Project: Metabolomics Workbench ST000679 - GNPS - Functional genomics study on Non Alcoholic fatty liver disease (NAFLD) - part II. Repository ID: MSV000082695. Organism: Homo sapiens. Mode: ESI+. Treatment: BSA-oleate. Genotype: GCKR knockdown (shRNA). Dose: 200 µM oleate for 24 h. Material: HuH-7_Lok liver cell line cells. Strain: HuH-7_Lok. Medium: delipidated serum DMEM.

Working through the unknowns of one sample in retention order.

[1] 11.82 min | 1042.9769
#1 265.2508=1
#2 405.4082=1
#3 603.5337=22 C39H71O4+
#4 629.5441=1
#5 631.5652=24 C41H75O4+
#6 633.5811=1
#7 657.5807=2 C43H77O4+
#8 659.5963=5 C43H79O4+
#9 661.6130=1
#10 687.6263=5 C45H83O4+
#11 689.6427=5 C45H85O4+
#12 713.6426=1
#13 715.6592=25 C47H87O4+
#14 717.6743=3 C47H89O4+
#15 718.6781=1
#16 719.6813=1
#17 741.6746=2
#18 743.6895=46 C49H91O4+
#19 769.7032=2
#20 771.7201=2 C51H95O4+
#21 1007.9323=1
#22 1025.9473=8 C67H125O6+ (NH3 lost)
#23 1039.6370=1
#24 1042.9716=100 precursor
Best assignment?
Ion formula probably C67H128NO6+.

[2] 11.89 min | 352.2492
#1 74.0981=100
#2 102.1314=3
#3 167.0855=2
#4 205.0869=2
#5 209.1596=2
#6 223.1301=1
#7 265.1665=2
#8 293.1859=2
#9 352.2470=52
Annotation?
Ion formula C20H34NO4+; adduct and structure open. A better scan would help confirm this.

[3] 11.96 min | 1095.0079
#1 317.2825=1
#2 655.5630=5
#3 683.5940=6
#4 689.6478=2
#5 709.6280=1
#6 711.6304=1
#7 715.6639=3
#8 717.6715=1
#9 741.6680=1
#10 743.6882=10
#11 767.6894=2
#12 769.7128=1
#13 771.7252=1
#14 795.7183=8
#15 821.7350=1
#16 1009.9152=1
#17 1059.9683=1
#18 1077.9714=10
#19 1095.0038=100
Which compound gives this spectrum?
Likely formula C71H128O6 ([M+NH4]+, ion C71H132NO6+).

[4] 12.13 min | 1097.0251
#1 657.5811=1 C43H77O4+
#2 685.6132=12 C45H81O4+
#3 687.6235=7
#4 713.6439=7 C47H85O4+
#5 715.6614=11 C47H87O4+
#6 741.6794=1 C49H89O4+
#7 743.6955=2 C49H91O4+
#8 769.7123=2
#9 771.7206=1 C51H95O4+
#10 797.7374=13 C53H97O4+
#11 1061.9764=1
#12 1079.9977=5 C71H131O6+ (NH3 lost)
#13 1097.0208=100 precursor
Best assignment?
Likely formula C71H130O6 ([M+NH4]+, ion C71H134NO6+). Class: Glycerolipids.

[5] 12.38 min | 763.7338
#1 161.1315=1
#2 175.1491=1
#3 184.0727=2
#4 189.1648=1
#5 203.1801=1
#6 215.1776=1
#7 243.2095=1
#8 259.2416=1 C19H31+
#9 261.2591=1
#10 287.2703=1
#11 301.2921=1
#12 359.3674=1
#13 369.3508=24 C27H45+
#14 377.3799=1 C26H49O+
#15 395.3875=3 C26H51O2+
#16 475.4542=7
#17 487.4458=1
#18 501.4614=1
#19 515.4965=1
#20 529.4980=1
#21 541.4946=1
#22 555.5134=1
#23 569.5247=1
#24 595.5406=1
#25 597.5567=1
#26 623.5538=1
#27 623.5841=1
#28 763.7306=100 precursor
Identity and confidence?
Likely the lipid CE 26:1 (C53H94O2, [M+H]+).
